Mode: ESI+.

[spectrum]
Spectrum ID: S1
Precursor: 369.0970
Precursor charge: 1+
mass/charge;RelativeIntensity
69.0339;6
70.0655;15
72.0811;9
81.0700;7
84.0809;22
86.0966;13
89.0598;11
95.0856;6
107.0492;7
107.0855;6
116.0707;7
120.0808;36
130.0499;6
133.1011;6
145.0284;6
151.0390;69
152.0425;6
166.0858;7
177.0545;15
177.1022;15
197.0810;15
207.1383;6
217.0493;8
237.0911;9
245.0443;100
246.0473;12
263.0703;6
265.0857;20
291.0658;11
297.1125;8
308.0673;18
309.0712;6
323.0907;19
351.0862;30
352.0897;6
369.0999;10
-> Mass differences fit H2O to 351.0862, CH2O2 to 323.0907. By mass alone: 133.1011 C10H13+, 130.0499 C5H8NO3+, 120.0808 C8H10N+, 116.0707 C5H10NO2+, 107.0855 C8H11+, 95.0856 C7H11+, 89.0598 C4H9O2+, 86.0966 C5H12N+, 84.0809 C5H10N+, 81.0700 C6H9+, 72.0811 C4H10N+, 70.0655 C4H8N+, 69.0339 C4H5O+. Possible markers: 120.0808 (phenylalanine immonium), 84.0809 (lysine or pipecolate immonium). Formula candidates: C21H13N4O3+, score 0.19. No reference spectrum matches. Retention 2.7 min.

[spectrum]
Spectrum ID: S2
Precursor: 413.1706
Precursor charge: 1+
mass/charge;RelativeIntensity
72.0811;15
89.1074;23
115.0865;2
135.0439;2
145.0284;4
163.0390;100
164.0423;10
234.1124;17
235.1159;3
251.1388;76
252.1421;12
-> [M+H]+ of C22H24N2O6; best candidate, uncertain: Dicaffeoylputrescine, O=C(C=Cc1ccc(O)c(O)c1)NCCCCNC(=O)C=Cc1ccc(O)c(O)c1. Class: Cinnamic acids and derivatives. (p = 0.65). Retention 2.7 min.
Peak formulas, by exact mass: m/z 251.1388 C13H19N2O3+; m/z 234.1124 C13H16NO3+; m/z 163.0390 C9H7O3+; m/z 145.0284 C9H5O2+; m/z 89.1074 C4H13N2+; m/z 72.0811 C4H10N+
Possible structures for C22H24N2O6 [M+H]+ (probability): 65% Dicaffeoylputrescine, O=C(C=Cc1ccc(O)c(O)c1)NCCCCNC(=O)C=Cc1ccc(O)c(O)c1; 35% none of these

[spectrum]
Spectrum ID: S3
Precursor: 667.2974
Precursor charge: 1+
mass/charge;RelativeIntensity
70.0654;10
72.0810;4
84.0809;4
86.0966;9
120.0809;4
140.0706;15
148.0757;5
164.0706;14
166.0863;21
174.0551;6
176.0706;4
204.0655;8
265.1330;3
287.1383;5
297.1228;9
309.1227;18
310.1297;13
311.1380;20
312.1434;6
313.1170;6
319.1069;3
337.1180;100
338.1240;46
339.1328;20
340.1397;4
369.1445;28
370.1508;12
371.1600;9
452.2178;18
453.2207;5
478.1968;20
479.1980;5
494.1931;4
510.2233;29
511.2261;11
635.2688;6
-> Ion C34H43N4O10+, likely [M+H]+ of C34H42N4O10; structure open. (p = 0.70). Retention 2.7 min.
Peak formulas, by exact mass: m/z 635.2688 C33H39N4O9+ loss of CH4O; m/z 510.2233 C27H32N3O7+; m/z 478.1968 C26H28N3O6+; m/z 452.2178 C25H30N3O5+; m/z 371.1600 C20H23N2O5+; m/z 369.1445 C20H21N2O5+; m/z 339.1328 C19H19N2O4+; m/z 337.1180 C19H17N2O4+; m/z 313.1170 C17H17N2O4+; m/z 311.1380 C18H19N2O3+; m/z 310.1297 C15H20NO6+; m/z 309.1227 C18H17N2O3+; m/z 297.1228 C17H17N2O3+; m/z 287.1383 C16H19N2O3+; m/z 204.0655 C11H10NO3+; m/z 176.0706 C10H10NO2+; m/z 174.0551 C10H8NO2+; m/z 166.0863 C9H12NO2+; m/z 164.0706 C9H10NO2+; m/z 148.0757 C9H10NO+; m/z 140.0706 C7H10NO2+; m/z 86.0966 C5H12N+; m/z 72.0810 C4H10N+; m/z 70.0654 C4H8N+

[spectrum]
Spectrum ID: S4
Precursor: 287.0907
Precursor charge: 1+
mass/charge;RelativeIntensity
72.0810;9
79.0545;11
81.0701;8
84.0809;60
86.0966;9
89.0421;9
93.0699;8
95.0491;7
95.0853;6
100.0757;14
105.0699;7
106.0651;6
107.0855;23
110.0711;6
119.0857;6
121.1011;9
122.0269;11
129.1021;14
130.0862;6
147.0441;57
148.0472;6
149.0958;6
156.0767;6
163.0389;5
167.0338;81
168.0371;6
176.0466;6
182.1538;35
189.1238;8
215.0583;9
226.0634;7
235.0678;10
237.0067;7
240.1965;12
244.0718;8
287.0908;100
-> By mass alone: 119.0857 C9H11+, 107.0855 C8H11+, 106.0651 C7H8N+, 105.0699 C8H9+, 95.0853 C7H11+, 93.0699 C7H9+, 86.0966 C5H12N+, 84.0809 C5H10N+, 81.0701 C6H9+, 79.0545 C6H7+, 72.0810 C4H10N+. Possible markers: 84.0809 (lysine or pipecolate immonium). Formula: undetermined. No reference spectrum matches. Retention 2.7 min.

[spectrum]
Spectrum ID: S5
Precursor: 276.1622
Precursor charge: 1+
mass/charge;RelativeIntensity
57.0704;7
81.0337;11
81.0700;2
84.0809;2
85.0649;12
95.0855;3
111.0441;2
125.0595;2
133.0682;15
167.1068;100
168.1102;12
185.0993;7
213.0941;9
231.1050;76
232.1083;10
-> Mass differences fit C2H7N to 231.1050. Formula candidates: C13H26NO3S+, score 0.55. Top candidate: [M+H]+ of C13H25NO3S. Assuming C13H26NO3S+: main product ions: 231.1050 C11H19O3S+, 213.0941 C11H17O2S+, 185.0993 C10H17OS+, 167.1068 C10H15O2+, 133.0682 C6H13OS+, 85.0649 C5H9O+, 81.0337 C5H5O+, 57.0704 C4H9+. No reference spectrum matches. Retention 2.6 min.

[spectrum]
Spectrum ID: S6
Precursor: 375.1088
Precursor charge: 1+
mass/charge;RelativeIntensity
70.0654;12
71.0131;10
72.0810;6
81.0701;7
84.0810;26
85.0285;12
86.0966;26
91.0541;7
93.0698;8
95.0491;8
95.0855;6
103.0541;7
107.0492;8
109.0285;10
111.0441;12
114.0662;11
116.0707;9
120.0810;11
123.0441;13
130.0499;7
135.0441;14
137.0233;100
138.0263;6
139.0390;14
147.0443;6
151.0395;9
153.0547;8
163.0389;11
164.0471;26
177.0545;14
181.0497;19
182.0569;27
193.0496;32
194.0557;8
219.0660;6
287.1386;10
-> By mass alone: 130.0499 C5H8NO3+, 120.0810 C8H10N+, 116.0707 C5H10NO2+, 103.0541 C8H7+, 95.0855 C7H11+, 93.0698 C7H9+, 91.0541 C7H7+, 86.0966 C5H12N+, 85.0285 C4H5O2+, 84.0810 C5H10N+, 81.0701 C6H9+, 72.0810 C4H10N+, 71.0131 C3H3O2+, 70.0654 C4H8N+. Possible markers: 86.0966 (leucine or isoleucine immonium), 84.0810 (lysine or pipecolate immonium). Formula candidates: C20H15N4O4+, score 0.15. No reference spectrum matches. Retention 2.7 min.

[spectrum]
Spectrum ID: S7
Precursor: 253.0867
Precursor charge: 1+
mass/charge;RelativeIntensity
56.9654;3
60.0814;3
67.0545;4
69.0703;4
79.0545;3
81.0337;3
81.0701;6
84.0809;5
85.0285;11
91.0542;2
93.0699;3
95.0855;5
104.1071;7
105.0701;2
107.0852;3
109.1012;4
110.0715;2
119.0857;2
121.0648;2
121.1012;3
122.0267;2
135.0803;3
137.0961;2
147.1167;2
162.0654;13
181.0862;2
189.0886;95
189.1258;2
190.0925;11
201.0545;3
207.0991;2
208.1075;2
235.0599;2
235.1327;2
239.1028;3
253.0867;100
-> Ion C11H18NaO3S+, likely [M+Na]+ of C11H18O3S; structure open. Another ion of the same compound would help confirm this. (p = 0.78). Retention 2.6 min.
Peak formulas, by exact mass: m/z 253.0867 C11H18NaO3S+ precursor; m/z 189.0886 C10H14NaO2+ loss of CH4OS; m/z 109.1012 C8H13+; m/z 95.0855 C7H11+; m/z 85.0285 C4H5O2+; m/z 81.0701 C6H9+; m/z 69.0703 C5H9+; m/z 67.0545 C5H7+

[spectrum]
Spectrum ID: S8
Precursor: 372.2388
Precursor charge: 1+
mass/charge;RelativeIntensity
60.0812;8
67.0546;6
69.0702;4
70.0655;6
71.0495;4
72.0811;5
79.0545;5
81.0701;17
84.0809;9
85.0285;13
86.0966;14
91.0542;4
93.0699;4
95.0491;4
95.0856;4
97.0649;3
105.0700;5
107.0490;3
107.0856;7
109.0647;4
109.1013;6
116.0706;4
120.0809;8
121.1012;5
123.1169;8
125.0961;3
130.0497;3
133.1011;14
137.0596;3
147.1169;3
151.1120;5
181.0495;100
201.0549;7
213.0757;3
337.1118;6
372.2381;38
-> By mass alone: 133.1011 C10H13+, 123.1169 C9H15+, 120.0809 C8H10N+, 109.1013 C8H13+, 107.0856 C8H11+, 105.0700 C8H9+, 86.0966 C5H12N+, 85.0285 C4H5O2+, 84.0809 C5H10N+, 81.0701 C6H9+, 70.0655 C4H8N+, 67.0546 C5H7+, 60.0812 C3H10N+. Formula: undetermined. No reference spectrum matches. Retention 2.6 min.

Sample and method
Organism or sample type: Mus musculus
MS platform: Q Exactive
Preparation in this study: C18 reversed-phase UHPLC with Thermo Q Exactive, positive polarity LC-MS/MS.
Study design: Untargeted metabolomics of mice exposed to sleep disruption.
Treatment: sleep disruption (group not specified)
Method: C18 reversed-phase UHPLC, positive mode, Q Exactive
Strain: C57BL/6N
Dataset: ONR MouseStudy
